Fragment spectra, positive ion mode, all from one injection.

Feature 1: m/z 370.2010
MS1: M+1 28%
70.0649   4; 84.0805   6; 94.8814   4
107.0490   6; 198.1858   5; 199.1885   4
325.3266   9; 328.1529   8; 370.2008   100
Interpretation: Ion formula C22H28NO4+; adduct and structure open. A better scan would help confirm this. It comes off at 15.4 min.
Peak assignments: m/z 370.2008 precursor; m/z 328.1529 C19H22NO4+ (loss of C3H6); m/z 107.0490 C7H7O+; m/z 84.0805 C5H10N+; m/z 70.0649 C4H8N+

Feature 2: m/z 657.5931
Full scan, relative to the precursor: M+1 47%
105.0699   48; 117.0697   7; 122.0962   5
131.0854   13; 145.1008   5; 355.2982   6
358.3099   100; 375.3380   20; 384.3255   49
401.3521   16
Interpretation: Best ion formula, uncertain: C42H77N2O3+. It comes off at 15.4 min.
Peak assignments: m/z 401.3521 C26H45N2O+; m/z 384.3255 C26H42NO+; m/z 375.3380 C24H43N2O+; m/z 358.3099 C24H40NO+; m/z 355.2982 C25H39O+; m/z 145.1008 C11H13+; m/z 131.0854 C10H11+; m/z 122.0962 C8H12N+; m/z 117.0697 C9H9+; m/z 105.0699 C8H9+

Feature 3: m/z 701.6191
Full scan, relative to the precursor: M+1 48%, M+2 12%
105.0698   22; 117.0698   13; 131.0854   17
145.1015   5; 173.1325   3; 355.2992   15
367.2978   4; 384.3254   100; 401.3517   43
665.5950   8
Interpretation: [M+H]+ of C44H80N2O4; a weak lead is CCCCCCC(O)CCCCCCCCCCC(=O)NCc1cccc(CNC(=O)CCCCCCCCCCC(O)CCCCCC)c1 or something close to it. Likely class: Fatty Acyls. It comes off at 15.5 min.
Possible structures for C44H80N2O4 [M+H]+ (probability): 0.54 CCCCCCC(O)CCCCCCCCCCC(=O)NCc1cccc(CNC(=O)CCCCCCCCCCC(O)CCCCCC)c1; 0.46 not listed
Peak assignments: m/z 665.5950 C44H77N2O2+ (loss of 2 H2O); m/z 401.3517 C26H45N2O+; m/z 384.3254 C26H42NO+; m/z 367.2978 C26H39O+; m/z 355.2992 C25H39O+; m/z 145.1015 C11H13+; m/z 131.0854 C10H11+; m/z 117.0698 C9H9+; m/z 105.0698 C8H9+

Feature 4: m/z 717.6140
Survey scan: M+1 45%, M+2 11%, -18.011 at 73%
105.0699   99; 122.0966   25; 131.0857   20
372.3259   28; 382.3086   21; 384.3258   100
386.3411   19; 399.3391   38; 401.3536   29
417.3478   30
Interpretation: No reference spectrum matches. No confident formula. By mass alone: 131.0857 C10H11+, 122.0966 C8H12N+, 105.0699 C8H9+. It comes off at 15.5 min.

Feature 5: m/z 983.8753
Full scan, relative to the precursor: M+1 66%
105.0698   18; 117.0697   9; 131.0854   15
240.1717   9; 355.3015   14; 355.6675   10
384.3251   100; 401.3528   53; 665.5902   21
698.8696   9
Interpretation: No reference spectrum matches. No confident formula. By mass alone: 131.0854 C10H11+, 117.0697 C9H9+, 105.0698 C8H9+. It comes off at 15.5 min.

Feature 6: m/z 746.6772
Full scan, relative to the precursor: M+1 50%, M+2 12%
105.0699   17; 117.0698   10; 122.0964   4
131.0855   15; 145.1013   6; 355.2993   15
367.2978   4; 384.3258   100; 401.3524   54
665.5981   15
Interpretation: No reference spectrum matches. Tentative formulas, best first: C44H93NO5P+ 0.17; C46H88N3O4+ 0.08. By mass alone: 145.1013 C11H13+, 131.0855 C10H11+, 117.0698 C9H9+, 105.0699 C8H9+. It comes off at 15.5 min.

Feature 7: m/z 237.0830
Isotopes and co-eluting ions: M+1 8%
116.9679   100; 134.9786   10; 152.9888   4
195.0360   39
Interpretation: Likely calcium adduct ion: CaC8H21O3S+. It comes off at 15.5 min.

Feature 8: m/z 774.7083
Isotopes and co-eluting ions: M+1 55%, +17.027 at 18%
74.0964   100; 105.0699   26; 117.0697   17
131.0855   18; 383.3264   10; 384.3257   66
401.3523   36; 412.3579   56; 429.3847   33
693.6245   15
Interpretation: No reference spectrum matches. No confident formula. By mass alone: 131.0855 C10H11+, 117.0697 C9H9+, 105.0699 C8H9+, 74.0964 C4H12N+. It comes off at 15.5 min.

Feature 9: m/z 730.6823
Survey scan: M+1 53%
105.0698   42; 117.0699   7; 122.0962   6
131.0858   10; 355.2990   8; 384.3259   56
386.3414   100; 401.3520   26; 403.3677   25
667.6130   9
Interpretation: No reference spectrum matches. Tentative formulas, best first: C46H88N3O3+ 0.24. By mass alone: 131.0858 C10H11+, 122.0962 C8H12N+, 117.0699 C9H9+, 105.0698 C8H9+. It comes off at 15.5 min.

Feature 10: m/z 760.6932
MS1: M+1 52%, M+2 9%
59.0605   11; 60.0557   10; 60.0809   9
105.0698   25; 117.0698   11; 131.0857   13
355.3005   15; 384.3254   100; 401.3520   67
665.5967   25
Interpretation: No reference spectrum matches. No confident formula. By mass alone: 131.0857 C10H11+, 117.0698 C9H9+, 105.0698 C8H9+, 60.0809 C3H10N+, 59.0605 C2H7N2+. It comes off at 15.5 min.

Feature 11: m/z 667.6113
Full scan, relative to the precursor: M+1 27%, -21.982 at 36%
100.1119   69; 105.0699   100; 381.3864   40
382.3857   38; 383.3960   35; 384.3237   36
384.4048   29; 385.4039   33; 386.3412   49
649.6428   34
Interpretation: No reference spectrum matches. No confident formula. By mass alone: 105.0699 C8H9+, 100.1119 C6H14N+. It comes off at 15.5 min.

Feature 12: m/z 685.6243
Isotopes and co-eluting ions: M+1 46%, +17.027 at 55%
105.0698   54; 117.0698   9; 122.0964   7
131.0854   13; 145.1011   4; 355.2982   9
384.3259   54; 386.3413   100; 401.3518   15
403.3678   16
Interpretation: Best ion formula, uncertain: C44H81N2O3+. It comes off at 15.5 min.
Possible structures for C44H80N2O3 [M+H]+ (probability): 0.15 CCCCCCCCCCCCCCCCCC(=O)NCc1cccc(CNC(=O)CCCCCCCCCCC(O)CCCCCC)c1; 0.04 CCCCCCCCCCCCCCCCCC(=O)NCc1ccc(CNC(=O)CCCCCCCCCCC(O)CCCCCC)cc1 (in silico); 0.81 not listed
Peak assignments: m/z 403.3678 C26H47N2O+; m/z 401.3518 C26H45N2O+; m/z 386.3413 C26H44NO+; m/z 384.3259 C26H42NO+; m/z 355.2982 C25H39O+; m/z 131.0854 C10H11+; m/z 122.0964 C8H12N+; m/z 117.0698 C9H9+; m/z 105.0698 C8H9+

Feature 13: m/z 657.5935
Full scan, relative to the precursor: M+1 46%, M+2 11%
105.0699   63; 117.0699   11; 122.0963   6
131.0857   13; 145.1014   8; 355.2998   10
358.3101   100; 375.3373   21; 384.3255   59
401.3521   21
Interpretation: Best ion formula, uncertain: C42H77N2O3+. It comes off at 15.6 min.
Peak assignments: m/z 401.3521 C26H45N2O+; m/z 384.3255 C26H42NO+; m/z 375.3373 C24H43N2O+; m/z 358.3101 C24H40NO+; m/z 355.2998 C25H39O+; m/z 145.1014 C11H13+; m/z 131.0857 C10H11+; m/z 122.0963 C8H12N+; m/z 117.0699 C9H9+; m/z 105.0699 C8H9+

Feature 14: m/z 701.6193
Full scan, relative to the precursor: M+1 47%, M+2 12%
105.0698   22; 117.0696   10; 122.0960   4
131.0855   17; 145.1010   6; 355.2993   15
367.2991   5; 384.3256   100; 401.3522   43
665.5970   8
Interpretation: [M+H]+ of C44H80N2O4; a weak lead is CCCCCCC(O)CCCCCCCCCCC(=O)NCc1cccc(CNC(=O)CCCCCCCCCCC(O)CCCCCC)c1 or something close to it. Likely class: Fatty Acyls. It comes off at 15.6 min.
Possible structures for C44H80N2O4 [M+H]+ (probability): 0.54 CCCCCCC(O)CCCCCCCCCCC(=O)NCc1cccc(CNC(=O)CCCCCCCCCCC(O)CCCCCC)c1; 0.46 not listed
Peak assignments: m/z 665.5970 C44H77N2O2+ (loss of 2 H2O); m/z 401.3522 C26H45N2O+; m/z 384.3256 C26H42NO+; m/z 367.2991 C26H39O+; m/z 355.2993 C25H39O+; m/z 145.1010 C11H13+; m/z 131.0855 C10H11+; m/z 117.0696 C9H9+; m/z 105.0698 C8H9+

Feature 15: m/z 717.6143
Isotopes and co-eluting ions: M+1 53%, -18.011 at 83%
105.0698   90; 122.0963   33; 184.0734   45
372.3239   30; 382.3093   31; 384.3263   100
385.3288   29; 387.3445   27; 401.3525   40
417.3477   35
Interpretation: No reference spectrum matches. No confident formula. By mass alone: 122.0963 C8H12N+, 105.0698 C8H9+. It comes off at 15.6 min.

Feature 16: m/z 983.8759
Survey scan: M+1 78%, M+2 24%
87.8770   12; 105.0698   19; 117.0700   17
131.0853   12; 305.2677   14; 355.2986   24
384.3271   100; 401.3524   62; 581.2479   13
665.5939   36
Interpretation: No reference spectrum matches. No confident formula. By mass alone: 131.0853 C10H11+, 117.0700 C9H9+, 105.0698 C8H9+. It comes off at 15.6 min.

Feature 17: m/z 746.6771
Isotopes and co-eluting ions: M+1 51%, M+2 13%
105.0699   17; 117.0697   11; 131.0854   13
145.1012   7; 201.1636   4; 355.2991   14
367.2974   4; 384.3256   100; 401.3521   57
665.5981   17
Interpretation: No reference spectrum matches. Tentative formulas, best first: C44H93NO5P+ 0.18; C46H88N3O4+ 0.08. By mass alone: 145.1012 C11H13+, 131.0854 C10H11+, 117.0697 C9H9+, 105.0699 C8H9+. It comes off at 15.6 min.

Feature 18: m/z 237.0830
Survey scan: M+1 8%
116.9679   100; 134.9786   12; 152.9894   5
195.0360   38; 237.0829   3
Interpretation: Likely calcium adduct ion: CaC8H21O3S+. It comes off at 15.6 min.

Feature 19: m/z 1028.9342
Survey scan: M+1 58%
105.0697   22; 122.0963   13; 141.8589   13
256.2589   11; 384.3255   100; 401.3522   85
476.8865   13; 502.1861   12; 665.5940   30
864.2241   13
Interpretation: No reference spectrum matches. No confident formula. By mass alone: 122.0963 C8H12N+, 105.0697 C8H9+. It comes off at 15.6 min.

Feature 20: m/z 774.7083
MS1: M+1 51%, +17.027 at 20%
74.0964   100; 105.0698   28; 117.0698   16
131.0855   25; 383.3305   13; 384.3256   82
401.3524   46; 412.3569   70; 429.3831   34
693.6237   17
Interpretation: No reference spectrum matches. No confident formula. By mass alone: 131.0855 C10H11+, 117.0698 C9H9+, 105.0698 C8H9+, 74.0964 C4H12N+. It comes off at 15.6 min.

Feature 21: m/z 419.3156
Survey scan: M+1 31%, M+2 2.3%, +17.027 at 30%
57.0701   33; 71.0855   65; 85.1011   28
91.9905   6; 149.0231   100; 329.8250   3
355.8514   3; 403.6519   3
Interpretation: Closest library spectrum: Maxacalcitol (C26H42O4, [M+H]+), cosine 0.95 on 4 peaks; too weak to name it. Tentative formulas, best first: C26H43O4+ 0.88. If right, neutral C26H42O4, [M+H]+. Under C26H43O4+: peaks explained: 149.0231 C8H5O3+, 85.1011 C6H13+, 71.0855 C5H11+, 57.0701 C4H9+. It comes off at 15.6 min.

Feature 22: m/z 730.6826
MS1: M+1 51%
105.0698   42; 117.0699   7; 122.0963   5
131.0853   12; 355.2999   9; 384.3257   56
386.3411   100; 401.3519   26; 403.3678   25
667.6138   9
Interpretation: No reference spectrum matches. Tentative formulas, best first: C44H93NO4P+ 0.20; C46H88N3O3+ 0.09. By mass alone: 131.0853 C10H11+, 122.0963 C8H12N+, 117.0699 C9H9+, 105.0698 C8H9+. It comes off at 15.6 min.

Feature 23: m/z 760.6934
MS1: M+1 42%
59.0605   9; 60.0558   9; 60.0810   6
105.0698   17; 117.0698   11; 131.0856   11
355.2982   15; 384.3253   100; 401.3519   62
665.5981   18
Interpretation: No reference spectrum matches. No confident formula. By mass alone: 131.0856 C10H11+, 117.0698 C9H9+, 105.0698 C8H9+, 60.0810 C3H10N+, 59.0605 C2H7N2+. It comes off at 15.6 min.

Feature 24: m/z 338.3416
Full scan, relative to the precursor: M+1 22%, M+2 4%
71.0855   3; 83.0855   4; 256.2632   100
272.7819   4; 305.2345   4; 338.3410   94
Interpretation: C22H44NO+; most likely C22H43NO as [M+H]+. No structure assigned. It comes off at 15.6 min.
Possible structures for C22H43NO [M+H]+ (probability): 0.38 N-cyclohexylhexadecanamide, CCCCCCCCCCCCCCCC(=O)NC1CCCCC1; 0.62 not listed
Peak assignments: m/z 338.3410 precursor; m/z 256.2632 C16H34NO+ (loss of C6H10); m/z 83.0855 C6H11+

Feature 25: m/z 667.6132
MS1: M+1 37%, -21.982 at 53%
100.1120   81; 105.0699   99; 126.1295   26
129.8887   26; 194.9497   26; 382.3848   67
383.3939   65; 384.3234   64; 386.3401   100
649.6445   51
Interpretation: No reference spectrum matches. No confident formula. By mass alone: 105.0699 C8H9+, 100.1120 C6H14N+. It comes off at 15.7 min.

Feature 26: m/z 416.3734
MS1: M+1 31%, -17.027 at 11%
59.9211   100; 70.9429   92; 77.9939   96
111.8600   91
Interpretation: Best ion formula, uncertain: C24H50NO4+. Some main peaks are unassigned, so the spectrum may be mixed. It comes off at 15.7 min.

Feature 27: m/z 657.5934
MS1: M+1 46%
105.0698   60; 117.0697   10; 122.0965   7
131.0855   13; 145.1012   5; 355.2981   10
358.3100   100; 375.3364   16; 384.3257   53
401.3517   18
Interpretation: Best ion formula, uncertain: C42H77N2O3+. It comes off at 15.7 min.
Peak assignments: m/z 401.3517 C26H45N2O+; m/z 384.3257 C26H42NO+; m/z 375.3364 C24H43N2O+; m/z 358.3100 C24H40NO+; m/z 355.2981 C25H39O+; m/z 145.1012 C11H13+; m/z 131.0855 C10H11+; m/z 122.0965 C8H12N+; m/z 117.0697 C9H9+; m/z 105.0698 C8H9+

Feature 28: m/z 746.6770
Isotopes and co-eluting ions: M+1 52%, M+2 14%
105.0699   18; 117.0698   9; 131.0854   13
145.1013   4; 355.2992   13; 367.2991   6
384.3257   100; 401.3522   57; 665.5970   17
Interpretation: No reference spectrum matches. Tentative formulas, best first: C44H93NO5P+ 0.13; C46H88N3O4+ 0.10. By mass alone: 131.0854 C10H11+, 117.0698 C9H9+, 105.0699 C8H9+. It comes off at 15.7 min.

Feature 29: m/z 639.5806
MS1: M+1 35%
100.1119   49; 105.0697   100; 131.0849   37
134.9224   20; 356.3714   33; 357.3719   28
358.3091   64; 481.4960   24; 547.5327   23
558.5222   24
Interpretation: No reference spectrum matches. Tentative formulas, best first: C42H75N2O2+ 0.48. By mass alone: 131.0849 C10H11+, 105.0697 C8H9+, 100.1119 C6H14N+. It comes off at 15.7 min.

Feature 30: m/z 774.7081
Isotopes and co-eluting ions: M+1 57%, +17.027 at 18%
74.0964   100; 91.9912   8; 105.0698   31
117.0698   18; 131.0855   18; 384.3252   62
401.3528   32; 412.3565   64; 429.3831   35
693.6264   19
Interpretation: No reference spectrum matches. No confident formula. By mass alone: 131.0855 C10H11+, 117.0698 C9H9+, 105.0698 C8H9+, 74.0964 C4H12N+. It comes off at 15.7 min.

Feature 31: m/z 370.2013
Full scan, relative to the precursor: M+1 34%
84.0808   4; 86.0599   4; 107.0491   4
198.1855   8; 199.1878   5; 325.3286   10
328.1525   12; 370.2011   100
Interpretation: Ion formula C22H28NO4+; adduct and structure open. A better scan would help confirm this. It comes off at 15.7 min.
Peak assignments: m/z 370.2011 precursor; m/z 328.1525 C19H22NO4+ (loss of C3H6); m/z 107.0491 C7H7O+; m/z 86.0599 C4H8NO+; m/z 84.0808 C5H10N+

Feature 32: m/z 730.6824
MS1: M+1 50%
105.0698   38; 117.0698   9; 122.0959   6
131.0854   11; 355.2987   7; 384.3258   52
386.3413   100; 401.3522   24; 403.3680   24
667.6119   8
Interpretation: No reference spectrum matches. Tentative formulas, best first: C44H93NO4P+ 0.22; C46H88N3O3+ 0.15. By mass alone: 131.0854 C10H11+, 122.0959 C8H12N+, 117.0698 C9H9+, 105.0698 C8H9+. It comes off at 15.7 min.

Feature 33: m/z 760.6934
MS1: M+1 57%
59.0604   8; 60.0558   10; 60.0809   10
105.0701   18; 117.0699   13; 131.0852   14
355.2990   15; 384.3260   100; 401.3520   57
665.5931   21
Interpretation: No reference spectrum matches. No confident formula. By mass alone: 131.0852 C10H11+, 117.0699 C9H9+, 105.0701 C8H9+, 60.0809 C3H10N+, 59.0604 C2H7N2+. It comes off at 15.8 min.

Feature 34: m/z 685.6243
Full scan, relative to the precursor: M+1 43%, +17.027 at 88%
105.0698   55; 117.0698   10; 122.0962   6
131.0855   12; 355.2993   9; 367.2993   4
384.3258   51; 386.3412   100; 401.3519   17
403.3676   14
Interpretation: Best ion formula, uncertain: C44H81N2O3+. It comes off at 15.8 min.
Possible structures for C44H80N2O3 [M+H]+ (probability): 0.15 CCCCCCCCCCCCCCCCCC(=O)NCc1cccc(CNC(=O)CCCCCCCCCCC(O)CCCCCC)c1; 0.04 CCCCCCCCCCCCCCCCCC(=O)NCc1ccc(CNC(=O)CCCCCCCCCCC(O)CCCCCC)cc1 (in silico); 0.81 not listed
Peak assignments: m/z 403.3676 C26H47N2O+; m/z 401.3519 C26H45N2O+; m/z 386.3412 C26H44NO+; m/z 384.3258 C26H42NO+; m/z 367.2993 C26H39O+; m/z 355.2993 C25H39O+; m/z 131.0855 C10H11+; m/z 122.0962 C8H12N+; m/z 117.0698 C9H9+; m/z 105.0698 C8H9+

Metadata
Source: Homo sapiens
Acquired on: Thermo Q Exactive Orbitrap
Preparation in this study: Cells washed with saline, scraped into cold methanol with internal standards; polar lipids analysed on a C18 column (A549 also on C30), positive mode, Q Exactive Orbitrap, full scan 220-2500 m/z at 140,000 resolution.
Genotype: wild type
Strain: A549
Method: reversed phase C30, positive mode
Material: lung cancer cells
Time: 24 hours
Study: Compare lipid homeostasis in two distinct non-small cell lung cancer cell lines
